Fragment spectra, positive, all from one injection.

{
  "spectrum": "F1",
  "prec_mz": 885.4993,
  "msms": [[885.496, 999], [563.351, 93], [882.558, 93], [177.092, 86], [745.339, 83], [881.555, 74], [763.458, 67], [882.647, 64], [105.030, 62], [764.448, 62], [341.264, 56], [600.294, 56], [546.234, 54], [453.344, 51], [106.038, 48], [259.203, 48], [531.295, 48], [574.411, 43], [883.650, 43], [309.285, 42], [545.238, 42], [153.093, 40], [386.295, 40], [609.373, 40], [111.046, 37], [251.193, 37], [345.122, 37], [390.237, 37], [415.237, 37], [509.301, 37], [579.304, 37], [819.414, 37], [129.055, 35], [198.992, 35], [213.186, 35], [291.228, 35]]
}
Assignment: Likely formula C47H74O14 ([M+Na]+, ion C47H74NaO14+). This ion alone may not settle the call. RT = 8.6 min.
Peak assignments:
  m/z 885.496 precursor
  m/z 745.339 C37H54NaO14+ (C10H20 lost)
  m/z 579.304 C27H47O13+
  m/z 509.301 C26H46NaO8+
  m/z 177.092 C11H13O2+
  m/z 129.055 C6H9O3+
  m/z 105.030 C5H6NaO+

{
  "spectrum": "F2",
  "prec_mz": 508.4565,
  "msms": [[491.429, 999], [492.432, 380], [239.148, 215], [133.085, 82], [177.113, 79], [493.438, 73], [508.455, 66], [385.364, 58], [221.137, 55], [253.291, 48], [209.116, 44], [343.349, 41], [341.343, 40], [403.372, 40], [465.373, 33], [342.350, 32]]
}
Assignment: Tentatively 2-[2-[2-[2-(2-octadecoxyethoxy)ethoxy]ethoxy]ethoxy]ethanol, CCCCCCCCCCCCCCCCCCOCCOCCOCCOCCOCCO or a related isomer (C28H58O6, [M+NH4]+). Class: Organooxygen compounds. A better scan would help confirm this. RT = 8.6 min.
Peak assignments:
  m/z 508.455 precursor
  m/z 491.429 C28H59O6+ (NH3 lost)
  m/z 239.148 C10H23O6+
Chance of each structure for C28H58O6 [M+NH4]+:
  2-[2-[2-[2-(2-octadecoxyethoxy)ethoxy]ethoxy]ethoxy]ethanol, CCCCCCCCCCCCCCCCCCOCCOCCOCCOCCOCCO (0.40)
  other (0.60)

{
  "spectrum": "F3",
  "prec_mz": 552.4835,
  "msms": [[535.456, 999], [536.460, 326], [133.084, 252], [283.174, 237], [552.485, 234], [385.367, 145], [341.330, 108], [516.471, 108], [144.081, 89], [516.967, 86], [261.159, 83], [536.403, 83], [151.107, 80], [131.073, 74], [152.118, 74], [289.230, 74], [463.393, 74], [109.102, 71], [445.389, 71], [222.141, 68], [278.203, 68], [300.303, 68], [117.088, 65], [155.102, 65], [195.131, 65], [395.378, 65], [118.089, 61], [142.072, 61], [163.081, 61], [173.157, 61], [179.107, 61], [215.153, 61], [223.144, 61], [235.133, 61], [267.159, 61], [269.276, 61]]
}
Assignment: Likely formula C30H62O7 ([M+NH4]+, ion C30H66NO7+). Class: Organooxygen compounds. A better scan would help confirm this. RT = 8.6 min.
Peak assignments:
  m/z 552.485 precursor
  m/z 535.456 C30H63O7+ (NH3 lost)
  m/z 463.393 C26H55O6+ (C4H11NO lost)
  m/z 283.174 C12H27O7+
  m/z 179.107 C11H15O2+
  m/z 117.088 C6H13O2+
  m/z 109.102 C8H13+
Chance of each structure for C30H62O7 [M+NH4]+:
  CCCCCCCCCCCCCCCCCCOCCOCCOCCOCCOCCOCCO (0.39)
  other (0.61)

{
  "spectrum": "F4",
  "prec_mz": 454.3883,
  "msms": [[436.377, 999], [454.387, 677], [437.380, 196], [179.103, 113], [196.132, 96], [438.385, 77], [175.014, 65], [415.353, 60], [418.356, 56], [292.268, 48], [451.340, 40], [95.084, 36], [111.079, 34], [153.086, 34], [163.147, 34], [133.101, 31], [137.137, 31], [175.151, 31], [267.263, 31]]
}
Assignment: Tentative composition C27H52NO4+. RT = 8.7 min.
Peak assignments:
  m/z 454.387 precursor
  m/z 436.377 C27H50NO3+ (H2O lost)
  m/z 196.132 C11H18NO2+

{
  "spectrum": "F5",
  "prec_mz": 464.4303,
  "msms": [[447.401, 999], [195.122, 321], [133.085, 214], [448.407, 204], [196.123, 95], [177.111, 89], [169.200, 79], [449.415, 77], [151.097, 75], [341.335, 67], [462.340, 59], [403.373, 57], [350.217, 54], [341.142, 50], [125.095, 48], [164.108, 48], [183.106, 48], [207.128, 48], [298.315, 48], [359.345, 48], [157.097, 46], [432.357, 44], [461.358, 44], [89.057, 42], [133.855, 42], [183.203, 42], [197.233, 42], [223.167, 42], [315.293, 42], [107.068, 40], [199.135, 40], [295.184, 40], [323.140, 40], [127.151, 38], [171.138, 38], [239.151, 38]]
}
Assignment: Tentatively 2-[2-[2-(2-octadecoxyethoxy)ethoxy]ethoxy]ethanol, CCCCCCCCCCCCCCCCCCOCCOCCOCCOCCO or a related isomer (C26H54O5, [M+NH4]+). RT = 8.7 min.
Peak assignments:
  m/z 447.401 C26H55O5+ (NH3 lost)
  m/z 403.373 C24H51O4+ (C2H7NO lost)
  m/z 223.167 C14H23O2+
  m/z 195.122 C8H19O5+
  m/z 151.097 C6H15O4+
  m/z 125.095 C8H13O+
  m/z 107.068 C4H11O3+
Chance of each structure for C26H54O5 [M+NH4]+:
  2-[2-[2-(2-octadecoxyethoxy)ethoxy]ethoxy]ethanol, CCCCCCCCCCCCCCCCCCOCCOCCOCCOCCO (0.59)
  other (0.41)

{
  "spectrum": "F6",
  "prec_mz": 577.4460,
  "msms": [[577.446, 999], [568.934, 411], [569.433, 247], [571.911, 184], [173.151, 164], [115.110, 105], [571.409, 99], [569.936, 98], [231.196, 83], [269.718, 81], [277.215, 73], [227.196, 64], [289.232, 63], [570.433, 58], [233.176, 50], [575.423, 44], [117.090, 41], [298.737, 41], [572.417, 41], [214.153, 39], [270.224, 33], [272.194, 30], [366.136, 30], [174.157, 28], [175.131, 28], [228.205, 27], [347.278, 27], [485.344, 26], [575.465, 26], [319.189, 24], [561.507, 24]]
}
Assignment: Tentative composition C35H61O6+. This ion alone may not settle the call. RT = 8.7 min

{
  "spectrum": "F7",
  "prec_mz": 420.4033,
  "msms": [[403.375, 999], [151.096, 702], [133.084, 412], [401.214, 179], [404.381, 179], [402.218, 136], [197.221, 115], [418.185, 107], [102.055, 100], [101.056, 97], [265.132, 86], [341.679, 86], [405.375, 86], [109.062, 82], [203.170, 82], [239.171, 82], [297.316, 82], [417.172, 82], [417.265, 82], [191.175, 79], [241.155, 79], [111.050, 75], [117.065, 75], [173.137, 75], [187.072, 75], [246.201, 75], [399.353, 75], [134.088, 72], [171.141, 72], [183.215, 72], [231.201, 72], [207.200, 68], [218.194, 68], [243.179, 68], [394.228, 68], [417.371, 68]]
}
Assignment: Tentative composition C24H54NO4+. A better scan would help confirm this. RT = 8.7 min.
Peak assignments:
  m/z 403.375 C24H51O4+ (NH3 lost)
  m/z 151.096 C6H15O4+
  m/z 109.062 C7H9O+
Chance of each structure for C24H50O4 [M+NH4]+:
  2-[2-(2-octadecoxyethoxy)ethoxy]ethanol, CCCCCCCCCCCCCCCCCCOCCOCCOCCO (0.27)
  other (0.73)

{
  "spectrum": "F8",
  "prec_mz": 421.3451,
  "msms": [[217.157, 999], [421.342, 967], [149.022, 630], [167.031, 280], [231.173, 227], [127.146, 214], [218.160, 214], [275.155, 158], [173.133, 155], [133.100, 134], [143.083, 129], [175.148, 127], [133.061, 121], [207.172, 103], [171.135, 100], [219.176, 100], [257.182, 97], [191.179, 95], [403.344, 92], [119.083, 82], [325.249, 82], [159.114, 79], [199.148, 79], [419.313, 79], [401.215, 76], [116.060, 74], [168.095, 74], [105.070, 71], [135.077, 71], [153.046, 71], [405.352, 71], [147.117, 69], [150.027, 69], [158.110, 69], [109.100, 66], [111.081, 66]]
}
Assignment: Tentative composition C30H45O+. A better scan would help confirm this. RT = 8.8 min.
Peak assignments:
  m/z 421.342 precursor
  m/z 325.249 C23H33O+ (C7H12 lost)
  m/z 231.173 C16H23O+ (C14H22 lost)
  m/z 217.157 C15H21O+
  m/z 207.172 C14H23O+
  m/z 199.148 C15H19+
  m/z 191.179 C14H23+
  m/z 175.148 C13H19+
  m/z 173.133 C13H17+
  m/z 159.114 C12H15+
  m/z 147.117 C11H15+
  m/z 143.083 C11H11+
  m/z 133.100 C10H13+
  m/z 127.146 C9H19+
  m/z 119.083 C9H11+
  m/z 111.081 C7H11O+
  m/z 109.100 C8H13+
  m/z 105.070 C8H9+

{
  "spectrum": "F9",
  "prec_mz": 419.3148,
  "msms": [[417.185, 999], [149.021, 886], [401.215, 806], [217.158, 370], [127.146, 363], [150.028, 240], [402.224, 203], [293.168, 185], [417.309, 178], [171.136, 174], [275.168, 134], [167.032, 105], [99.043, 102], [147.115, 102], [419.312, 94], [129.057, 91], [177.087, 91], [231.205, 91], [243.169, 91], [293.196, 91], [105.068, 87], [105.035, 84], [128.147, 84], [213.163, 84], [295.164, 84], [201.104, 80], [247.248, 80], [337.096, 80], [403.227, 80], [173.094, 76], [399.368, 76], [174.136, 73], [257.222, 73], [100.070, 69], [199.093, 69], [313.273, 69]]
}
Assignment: Tentative composition C26H43O4+. Much of the strong signal is not assigned to this ion. RT = 8.8 min

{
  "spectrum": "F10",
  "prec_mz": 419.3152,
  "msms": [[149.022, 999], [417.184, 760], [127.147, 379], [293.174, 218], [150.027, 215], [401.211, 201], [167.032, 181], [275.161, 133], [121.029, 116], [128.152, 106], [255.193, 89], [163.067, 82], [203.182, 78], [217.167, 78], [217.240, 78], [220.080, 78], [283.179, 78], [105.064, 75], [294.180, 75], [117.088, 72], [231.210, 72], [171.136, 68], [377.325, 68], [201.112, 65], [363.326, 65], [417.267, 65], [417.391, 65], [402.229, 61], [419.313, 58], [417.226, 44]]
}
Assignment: Likely formula C26H42O4 ([M+H]+, ion C26H43O4+). RT = 8.8 min.
Peak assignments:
  m/z 419.313 precursor
  m/z 363.326 C24H43O2+ (C2O2 lost)
  m/z 293.174 C17H25O4+ (C9H18 lost)
  m/z 275.161 C17H23O3+ (C9H20O lost)
  m/z 255.193 C15H27O3+ (C11H16O lost)
  m/z 231.210 C17H27+ (C9H16O4 lost)
  m/z 201.112 C10H17O4+
  m/z 171.136 C10H19O2+
  m/z 167.032 C8H7O4+
  m/z 149.022 C8H5O3+
  m/z 127.147 C9H19+
  m/z 121.029 C7H5O2+
Chance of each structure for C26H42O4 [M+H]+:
  bis(4,6-dimethylheptan-2-yl) benzene-1,2-dicarboxylate, CC(C)CC(C)CC(C)OC(=O)c1ccccc1C(=O)OC(C)CC(C)CC(C)C (0.15)
  Di(2,6-dimethyl-4-heptyl) phthalate, CC(C)CC(CC(C)C)OC(=O)c1ccccc1C(=O)OC(CC(C)C)CC(C)C (0.07)
  other (0.78)

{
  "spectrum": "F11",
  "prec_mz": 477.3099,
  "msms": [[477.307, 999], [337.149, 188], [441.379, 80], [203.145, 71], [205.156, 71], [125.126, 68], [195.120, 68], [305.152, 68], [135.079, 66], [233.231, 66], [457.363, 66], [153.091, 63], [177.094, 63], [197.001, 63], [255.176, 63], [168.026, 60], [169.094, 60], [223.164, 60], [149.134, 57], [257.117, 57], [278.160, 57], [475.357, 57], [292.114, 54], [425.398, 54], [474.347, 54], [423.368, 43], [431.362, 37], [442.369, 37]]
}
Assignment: Ion formula C26H47NaO4P+; adduct and structure open. A better scan would help confirm this. RT = 8.9 min

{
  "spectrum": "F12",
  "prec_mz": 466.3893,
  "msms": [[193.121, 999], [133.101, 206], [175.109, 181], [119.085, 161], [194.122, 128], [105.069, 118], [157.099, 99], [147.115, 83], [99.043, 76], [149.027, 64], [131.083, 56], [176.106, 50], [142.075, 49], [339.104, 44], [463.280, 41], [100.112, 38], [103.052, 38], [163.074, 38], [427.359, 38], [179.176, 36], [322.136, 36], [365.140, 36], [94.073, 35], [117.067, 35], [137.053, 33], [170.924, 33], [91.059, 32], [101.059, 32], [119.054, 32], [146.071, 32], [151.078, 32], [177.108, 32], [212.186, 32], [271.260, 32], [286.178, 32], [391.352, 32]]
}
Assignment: Tentative composition C28H52NO4+. A better scan would help confirm this. RT = 8.9 min.
Peak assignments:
  m/z 193.121 C12H17O2+
  m/z 176.106 C11H14NO+
  m/z 175.109 C12H15O+
  m/z 157.099 C12H13+
  m/z 147.115 C11H15+
  m/z 133.101 C10H13+
  m/z 119.085 C9H11+
  m/z 105.069 C8H9+
  m/z 99.043 C5H7O2+

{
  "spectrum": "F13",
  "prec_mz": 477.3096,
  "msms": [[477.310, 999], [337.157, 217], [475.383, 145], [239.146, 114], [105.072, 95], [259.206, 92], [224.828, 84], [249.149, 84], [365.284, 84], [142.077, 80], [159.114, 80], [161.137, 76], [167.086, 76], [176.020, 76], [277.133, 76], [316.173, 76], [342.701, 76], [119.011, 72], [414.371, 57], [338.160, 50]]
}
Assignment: Ion formula C26H47NaO4P+; adduct and structure open. A better scan would help confirm this. RT = 8.9 min

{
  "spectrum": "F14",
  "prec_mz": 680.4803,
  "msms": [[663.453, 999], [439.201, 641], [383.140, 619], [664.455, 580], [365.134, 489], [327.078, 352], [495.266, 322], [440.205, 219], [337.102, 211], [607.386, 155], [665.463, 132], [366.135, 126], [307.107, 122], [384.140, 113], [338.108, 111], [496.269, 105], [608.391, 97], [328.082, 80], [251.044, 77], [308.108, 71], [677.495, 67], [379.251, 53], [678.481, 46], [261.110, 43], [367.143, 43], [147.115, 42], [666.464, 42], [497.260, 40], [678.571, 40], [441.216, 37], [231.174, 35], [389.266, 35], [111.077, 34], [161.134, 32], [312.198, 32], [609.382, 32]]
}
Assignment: Likely Tris(2,4-di-tert-butylphenyl)phosphate, CC(C)(C)c1ccc(OP(=O)(Oc2ccc(C(C)(C)C)cc2C(C)(C)C)Oc2ccc(C(C)(C)C)cc2C(C)(C)C)c(C(C)(C)C)c1 (C42H63O4P, [M+NH4]+). RT = 9.0 min.
Peak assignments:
  m/z 663.453 C42H64O4P+ (NH3 lost)
  m/z 607.386 C38H56O4P+ (C4H11N lost)
  m/z 495.266 C30H40O4P+ (C12H27N lost)
  m/z 439.201 C26H32O4P+
  m/z 383.140 C22H24O4P+
  m/z 251.044 C12H12O4P+
  m/z 147.115 C11H15+
Chance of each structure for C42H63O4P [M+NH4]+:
  Tris(2,4-di-tert-butylphenyl)phosphate, CC(C)(C)c1ccc(OP(=O)(Oc2ccc(C(C)(C)C)cc2C(C)(C)C)Oc2ccc(C(C)(C)C)cc2C(C)(C)C)c(C(C)(C)C)c1 (0.83)
  other (0.17)

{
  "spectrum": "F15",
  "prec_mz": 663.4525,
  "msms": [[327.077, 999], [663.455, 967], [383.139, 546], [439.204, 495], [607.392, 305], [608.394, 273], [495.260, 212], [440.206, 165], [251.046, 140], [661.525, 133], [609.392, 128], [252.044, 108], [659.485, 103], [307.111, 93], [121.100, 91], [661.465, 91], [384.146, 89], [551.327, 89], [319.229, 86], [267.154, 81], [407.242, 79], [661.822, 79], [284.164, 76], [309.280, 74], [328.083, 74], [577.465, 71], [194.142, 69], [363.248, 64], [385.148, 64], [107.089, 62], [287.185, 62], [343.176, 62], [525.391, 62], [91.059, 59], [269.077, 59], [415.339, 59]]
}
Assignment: Tentative composition C42H64O4P+. RT = 9.0 min.
Peak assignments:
  m/z 663.455 precursor
  m/z 607.392 C38H56O4P+ (C4H8 lost)
  m/z 551.327 C34H48O4P+ (C8H16 lost)
  m/z 495.260 C30H40O4P+ (C12H24 lost)
  m/z 439.204 C26H32O4P+
  m/z 383.139 C22H24O4P+
  m/z 121.100 C9H13+
Chance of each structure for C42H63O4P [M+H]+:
  Tris(2,4-di-tert-butylphenyl)phosphate, CC(C)(C)c1ccc(OP(=O)(Oc2ccc(C(C)(C)C)cc2C(C)(C)C)Oc2ccc(C(C)(C)C)cc2C(C)(C)C)c(C(C)(C)C)c1 (0.30)
  other (0.70)

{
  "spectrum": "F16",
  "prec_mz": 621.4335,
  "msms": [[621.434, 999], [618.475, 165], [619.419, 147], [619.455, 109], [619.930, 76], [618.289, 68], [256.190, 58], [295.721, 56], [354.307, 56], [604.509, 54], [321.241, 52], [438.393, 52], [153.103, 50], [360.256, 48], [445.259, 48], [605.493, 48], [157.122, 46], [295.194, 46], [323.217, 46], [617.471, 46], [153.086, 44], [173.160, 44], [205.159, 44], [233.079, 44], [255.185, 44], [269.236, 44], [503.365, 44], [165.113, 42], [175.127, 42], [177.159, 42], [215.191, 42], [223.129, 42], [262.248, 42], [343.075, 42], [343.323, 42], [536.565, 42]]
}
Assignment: Ion formula C34H62NaO8+; adduct and structure open. This ion alone may not settle the call. RT = 9.0 min

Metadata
Species: Homo sapiens
Acquired on: maXis
Study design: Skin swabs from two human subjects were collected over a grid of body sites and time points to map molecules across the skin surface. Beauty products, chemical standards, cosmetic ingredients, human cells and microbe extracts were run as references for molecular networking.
Material: skin swab
Data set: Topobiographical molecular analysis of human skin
